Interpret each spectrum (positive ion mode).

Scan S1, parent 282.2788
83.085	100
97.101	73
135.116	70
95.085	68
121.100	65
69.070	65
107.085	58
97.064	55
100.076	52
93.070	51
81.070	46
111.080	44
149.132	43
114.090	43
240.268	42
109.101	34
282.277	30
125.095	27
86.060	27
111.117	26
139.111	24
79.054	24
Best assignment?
Tentatively the lipid FA 18:1 amide (C18H35NO, [M+H]+). Estimated probability 0.51. Retention 482 s.
Peaks:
  69.070 C5H9+
  79.054 C6H7+
  81.070 C6H9+
  83.085 C6H11+ (loss of C12H25NO)
  86.060 C4H8NO+ (loss of C14H28)
  93.070 C7H9+ (loss of C11H27NO)
  95.085 C7H11+ (loss of C11H25NO)
  97.064 C6H9O+ (loss of C12H27N)
  97.101 C7H13+ (loss of C11H23NO)
  100.076 C5H10NO+ (loss of C13H26)
  107.085 C8H11+ (loss of C10H25NO)
  109.101 C8H13+ (loss of C10H23NO)
  111.080 C7H11O+ (loss of C11H25N)
  111.117 C8H15+ (loss of C10H21NO)
  114.090 C6H12NO+ (loss of C12H24)
  121.100 C9H13+ (loss of C9H23NO)
  125.095 C8H13O+ (loss of C10H23N)
  135.116 C10H15+ (loss of C8H21NO)
  139.111 C9H15O+ (loss of C9H21N)
  149.132 C11H17+ (loss of C7H19NO)
  240.268 C16H34N+ (loss of C2H2O)
  282.277 precursor

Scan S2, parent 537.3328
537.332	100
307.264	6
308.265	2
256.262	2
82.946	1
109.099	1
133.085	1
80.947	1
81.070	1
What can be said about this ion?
Low-mass fragments fit 133.085 C6H13O3+, 81.070 C6H9+. Retention 481 s.

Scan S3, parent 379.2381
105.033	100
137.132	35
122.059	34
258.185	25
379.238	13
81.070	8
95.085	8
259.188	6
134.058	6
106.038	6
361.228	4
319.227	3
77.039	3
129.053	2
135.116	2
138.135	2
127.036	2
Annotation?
[M+H]+ of C24H30N2O2; best candidate, uncertain: N-[(5-benzamido-1,3,3-trimethylcyclohexyl)methyl]benzamide, CC1(C)CC(NC(=O)c2ccccc2)CC(C)(CNC(=O)c2ccccc2)C1. Class: Benzene and substituted derivatives. Estimated probability 0.64. Retention 359 s.
Ranked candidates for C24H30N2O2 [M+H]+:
  N-[(5-benzamido-1,3,3-trimethylcyclohexyl)methyl]benzamide, CC1(C)CC(NC(=O)c2ccccc2)CC(C)(CNC(=O)c2ccccc2)C1: 64%
  N-[4-(2-benzamidopropan-2-yl)-1-methylcyclohexyl]benzamide, CC1(NC(=O)c2ccccc2)CCC(C(C)(C)NC(=O)c2ccccc2)CC1: 4%
  something else: 32%
Peaks:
  81.070 C6H9+
  95.085 C7H11+
  105.033 C7H5O+
  122.059 C7H8NO+
  137.132 C10H17+
  258.185 C17H24NO+ (loss of C7H7NO)
  379.238 precursor

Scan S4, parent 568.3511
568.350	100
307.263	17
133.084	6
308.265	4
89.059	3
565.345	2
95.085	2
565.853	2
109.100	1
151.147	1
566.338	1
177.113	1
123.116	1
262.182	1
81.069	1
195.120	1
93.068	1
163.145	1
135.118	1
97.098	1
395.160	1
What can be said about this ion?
Low-mass fragments fit 151.147 C11H19+, 95.085 C7H11+, 89.059 C4H9O2+, 81.069 C6H9+. Often a marker: 89.059 (polyethylene glycol unit); isomers are possible. Retention 409 s.

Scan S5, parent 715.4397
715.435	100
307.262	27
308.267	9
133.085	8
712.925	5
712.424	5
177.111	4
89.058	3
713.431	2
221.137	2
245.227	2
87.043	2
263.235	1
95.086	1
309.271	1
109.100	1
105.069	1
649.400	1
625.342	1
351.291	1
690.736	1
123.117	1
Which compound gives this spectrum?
Low-mass fragments fit 133.085 C6H13O3+, 87.043 C4H7O2+. Often a marker: 133.085 (polyethylene glycol unit); isomers are possible. Retention 394 s.

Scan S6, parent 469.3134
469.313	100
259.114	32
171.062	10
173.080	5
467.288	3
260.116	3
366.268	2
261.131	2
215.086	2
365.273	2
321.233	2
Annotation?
Formula candidates: C24H46NaO7+ (57% of fragment height). Low-mass fragments fit 173.080 C8H13O4+. Retention 359 s.

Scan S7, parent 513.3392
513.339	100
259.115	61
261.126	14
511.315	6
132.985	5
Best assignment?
Ion C26H50NaO8+, likely [M+Na]+ of C26H50O8; structure open. A better scan would help confirm this. Estimated probability 0.71. Retention 363 s.
Peaks:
  259.115 C10H20NaO6+
  513.339 precursor

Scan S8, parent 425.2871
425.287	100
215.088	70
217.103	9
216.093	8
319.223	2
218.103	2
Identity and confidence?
Ion C22H42NaO6+, likely [M+Na]+ of C22H42O6; structure open. Estimated probability 0.74. Retention 356 s.
Peaks:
  215.088 C8H16NaO5+
  217.103 C8H18NaO5+
  425.287 precursor

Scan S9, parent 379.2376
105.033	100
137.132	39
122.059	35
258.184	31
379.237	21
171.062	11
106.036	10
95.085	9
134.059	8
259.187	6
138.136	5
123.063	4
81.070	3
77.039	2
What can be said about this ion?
[M+H]+ of C24H30N2O2; best candidate, uncertain: N-[(5-benzamido-1,3,3-trimethylcyclohexyl)methyl]benzamide, CC1(C)CC(NC(=O)c2ccccc2)CC(C)(CNC(=O)c2ccccc2)C1. Class: Benzene and substituted derivatives. Estimated probability 0.64. Retention 358 s.
Ranked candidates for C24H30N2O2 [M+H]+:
  N-[(5-benzamido-1,3,3-trimethylcyclohexyl)methyl]benzamide, CC1(C)CC(NC(=O)c2ccccc2)CC(C)(CNC(=O)c2ccccc2)C1: 64%
  N-[4-(2-benzamidopropan-2-yl)-1-methylcyclohexyl]benzamide, CC1(NC(=O)c2ccccc2)CCC(C(C)(C)NC(=O)c2ccccc2)CC1: 4%
  something else: 32%
Peaks:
  95.085 C7H11+
  105.033 C7H5O+
  122.059 C7H8NO+
  134.059 C8H8NO+
  137.132 C10H17+
  258.184 C17H24NO+ (loss of C7H7NO)
  379.237 precursor

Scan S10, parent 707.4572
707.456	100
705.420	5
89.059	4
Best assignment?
Best ion formula, uncertain: C34H68NaO13+. A better scan would help confirm this. Retention 427 s.

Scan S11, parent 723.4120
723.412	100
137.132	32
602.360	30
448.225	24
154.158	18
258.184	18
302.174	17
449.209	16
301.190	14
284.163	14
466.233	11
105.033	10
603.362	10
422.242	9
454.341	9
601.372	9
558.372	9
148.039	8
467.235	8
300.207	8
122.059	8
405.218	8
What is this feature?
Ion C43H55N4O6+, likely [M+H]+ of C43H54N4O6; structure open. Estimated probability 0.80. Retention 364 s.
Peaks:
  105.033 C7H5O+
  122.059 C7H8NO+
  137.132 C10H17+
  148.039 C8H6NO2+
  154.158 C10H20N+
  258.184 C17H24NO+
  284.163 C18H22NO2+
  300.207 C20H28O2+•
  301.190 C18H25N2O2+
  302.174 C18H24NO3+
  405.218 C28H27N3+•
  422.242 C25H32N3O3+
  448.225 C31H30NO2+
  449.209 C31H29O3+
  454.341 C28H44N3O2+
  558.372 C40H48NO+ (loss of C3H7N3O5)
  601.372 C36H49N4O4+ (loss of C7H6O2)
  602.360 C41H48NO3+ (loss of C2H7N3O3)
  723.412 precursor

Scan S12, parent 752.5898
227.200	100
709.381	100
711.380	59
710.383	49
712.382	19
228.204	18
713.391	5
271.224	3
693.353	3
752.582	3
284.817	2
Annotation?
Best ion formula, uncertain: C40H82NO11+. A better scan would help confirm this. Some main peaks are unassigned, so the spectrum may be mixed. Retention 591 s.

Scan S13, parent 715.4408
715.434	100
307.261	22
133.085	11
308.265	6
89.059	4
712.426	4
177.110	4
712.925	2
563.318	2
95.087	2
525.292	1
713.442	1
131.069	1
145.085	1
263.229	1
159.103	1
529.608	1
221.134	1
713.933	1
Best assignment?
Low-mass fragments fit 145.085 C7H13O3+, 133.085 C6H13O3+, 131.069 C6H11O3+, 89.059 C4H9O2+. Often a marker: 133.085 (polyethylene glycol unit), 89.059 (polyethylene glycol unit); isomers are possible. Retention 392 s.

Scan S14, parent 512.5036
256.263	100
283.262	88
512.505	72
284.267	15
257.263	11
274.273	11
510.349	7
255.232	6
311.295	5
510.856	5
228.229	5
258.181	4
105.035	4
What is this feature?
The ion is C32H66NO3+. A better scan would help confirm this. Estimated probability 0.96. Retention 548 s.
Peaks:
  256.263 C16H34NO+
  274.273 C16H36NO2+
  283.262 C18H35O2+
  512.505 precursor

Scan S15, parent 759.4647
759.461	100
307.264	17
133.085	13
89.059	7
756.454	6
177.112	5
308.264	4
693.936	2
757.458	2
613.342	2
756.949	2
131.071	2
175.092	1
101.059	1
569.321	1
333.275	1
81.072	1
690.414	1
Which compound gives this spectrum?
Low-mass fragments fit 101.059 C5H9O2+, 89.059 C4H9O2+. Often a marker: 89.059 (polyethylene glycol unit); isomers are possible. Retention 392 s.

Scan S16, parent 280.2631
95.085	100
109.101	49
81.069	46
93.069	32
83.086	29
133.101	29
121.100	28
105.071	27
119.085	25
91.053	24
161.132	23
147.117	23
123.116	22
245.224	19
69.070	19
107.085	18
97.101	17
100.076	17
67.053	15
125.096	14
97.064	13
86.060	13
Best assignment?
Tentatively the lipid FA 18:2 amide (C18H33NO, [M+H]+). Estimated probability 0.55. Retention 454 s.
Peaks:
  67.053 C5H7+
  69.070 C5H9+
  81.069 C6H9+ (loss of C12H25NO)
  83.086 C6H11+ (loss of C12H23NO)
  86.060 C4H8NO+ (loss of C14H26)
  91.053 C7H7+ (loss of C11H27NO)
  93.069 C7H9+ (loss of C11H25NO)
  95.085 C7H11+ (loss of C11H23NO)
  97.064 C6H9O+ (loss of C12H25N)
  97.101 C7H13+ (loss of C11H21NO)
  100.076 C5H10NO+ (loss of C13H24)
  107.085 C8H11+ (loss of C10H23NO)
  109.101 C8H13+ (loss of C10H21NO)
  119.085 C9H11+ (loss of C9H23NO)
  121.100 C9H13+ (loss of C9H21NO)
  123.116 C9H15+ (loss of C9H19NO)
  125.096 C8H13O+ (loss of C10H21N)
  133.101 C10H13+ (loss of C8H21NO)
  147.117 C11H15+ (loss of C7H19NO)

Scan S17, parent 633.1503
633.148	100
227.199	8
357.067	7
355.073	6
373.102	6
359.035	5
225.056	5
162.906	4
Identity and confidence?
Best ion formula, uncertain: C33H31Cl2N4O3S+. A better scan would help confirm this. Estimated probability 0.70. Retention 540 s.
Ranked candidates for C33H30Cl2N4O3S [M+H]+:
  Cc1cc(C)c(C2C(C#N)=C(N)N(c3ccc(Cl)c([N+](=O)[O-])c3)C3=C2C(=O)CC(C)(C)C3)cc1CSc1ccc(Cl)cc1: 8%
  Cc1cc(CSc2ccc(Cl)cc2)c(C)c(C2C(C#N)=C(N)N(c3cc([N+](=O)[O-])ccc3Cl)C3=C2C(=O)CC(C)(C)C3)c1: 4%
  Cc1cc(C)c(C2C(C#N)=C(N)N(c3cc([N+](=O)[O-])ccc3Cl)C3=C2C(=O)CC(C)(C)C3)cc1CSc1ccc(Cl)cc1: 4%
  Cc1cc(C)c(C2C(C#N)=C(N)N(c3ccc(Cl)cc3[N+](=O)[O-])C3=C2C(=O)CC(C)(C)C3)cc1CSc1ccc(Cl)cc1: 3%
  Cc1cc(CSc2ccc(Cl)cc2)c(C)c(C2C(C#N)=C(N)N(c3ccc(Cl)c([N+](=O)[O-])c3)C3=C2C(=O)CC(C)(C)C3)c1: 3%
  something else: 78%
Peaks:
  373.102 C27H17S+
  633.148 precursor

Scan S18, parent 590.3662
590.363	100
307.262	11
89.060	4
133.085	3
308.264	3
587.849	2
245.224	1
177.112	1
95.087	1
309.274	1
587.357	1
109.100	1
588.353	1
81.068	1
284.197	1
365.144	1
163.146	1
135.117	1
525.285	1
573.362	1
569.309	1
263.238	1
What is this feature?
Low-mass fragments fit 135.117 C10H15+. Retention 410 s.

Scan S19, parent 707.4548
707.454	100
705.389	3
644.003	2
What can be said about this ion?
Best ion formula, uncertain: C34H68NaO13+. A better scan would help confirm this. Retention 426 s.

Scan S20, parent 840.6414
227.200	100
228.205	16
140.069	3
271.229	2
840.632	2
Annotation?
[M+NH4]+ of C44H86O13; probably CCCCCCCCCCCC(=O)OCCOCCOCCOCCOCCOCCOCCOCCOCCOCCOC(=O)CCCCCCCCCCC or a near isomer. Estimated probability 0.79. Retention 586 s.
Ranked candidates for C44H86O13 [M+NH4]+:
  CCCCCCCCCCCC(=O)OCCOCCOCCOCCOCCOCCOCCOCCOCCOCCOC(=O)CCCCCCCCCCC: 79%
  something else: 21%
Peaks:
  227.200 C14H27O2+
  840.632 precursor

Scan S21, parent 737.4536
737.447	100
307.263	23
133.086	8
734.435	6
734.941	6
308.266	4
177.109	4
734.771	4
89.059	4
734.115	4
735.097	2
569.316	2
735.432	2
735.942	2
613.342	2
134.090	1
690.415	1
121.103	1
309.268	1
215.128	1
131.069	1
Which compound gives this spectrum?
Low-mass fragments fit 133.086 C6H13O3+, 89.059 C4H9O2+. Often a marker: 133.086 (polyethylene glycol unit), 89.059 (polyethylene glycol unit); isomers are possible. Retention 392 s.

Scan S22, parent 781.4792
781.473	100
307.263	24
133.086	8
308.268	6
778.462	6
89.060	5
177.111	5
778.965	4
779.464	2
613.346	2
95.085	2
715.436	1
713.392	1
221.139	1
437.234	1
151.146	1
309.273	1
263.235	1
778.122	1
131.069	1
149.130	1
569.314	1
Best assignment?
Low-mass fragments fit 133.086 C6H13O3+, 95.085 C7H11+, 89.060 C4H9O2+. Often a marker: 133.086 (polyethylene glycol unit), 89.060 (polyethylene glycol unit); isomers are possible. Retention 393 s.

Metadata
Source given for the study: Marine Sediment
Acquired on: impact
Material: marine reef sediment
Extract: 50% methanol
Method: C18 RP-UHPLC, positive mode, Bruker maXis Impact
Study: SEED Sediment Samples Dec 2018
